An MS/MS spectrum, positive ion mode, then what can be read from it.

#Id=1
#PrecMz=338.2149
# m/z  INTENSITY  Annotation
95.0849  5.6  C7H11+
103.0213  14.3  C4H7OS+
111.0258  50.6  C6H7S+
115.0205  7.6  C5H7OS+
121.1001  5.5  C9H13+
123.0798  9.5
125.0403  7.0
127.0209  7.0  C6H7OS+
129.0366  92.6  C6H9OS+
130.0394  10.3
137.0424  8.9  C8H9S+
144.0112  19.1  C5H6NO2S+ loss of C14H26
144.0459  20.1
155.0520  5.2  C8H11OS+ loss of C11H21NO
163.0697  5.7
172.0421  100.0  C7H10NO2S+ loss of C12H22
173.0444  10.7
186.0585  38.2  C8H12NO2S+ loss of C11H20
198.0574  10.3  C9H12NO2S+ loss of C10H20
242.1209  14.8  C12H20NO2S+ loss of C7H12
254.1214  6.5  C13H20NO2S+ loss of C6H12
338.2133  6.4  C19H32NO2S+ precursor
-> Tentative composition C19H32NO2S+. Estimated probability 0.58. Retention 255 s.

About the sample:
Source: Westerdykella centenaria
MS platform: impact HD
Preparation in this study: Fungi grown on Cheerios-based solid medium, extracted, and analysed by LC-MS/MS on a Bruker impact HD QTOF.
Medium: Cheerios-based medium
Material: fungal culture extract
Title: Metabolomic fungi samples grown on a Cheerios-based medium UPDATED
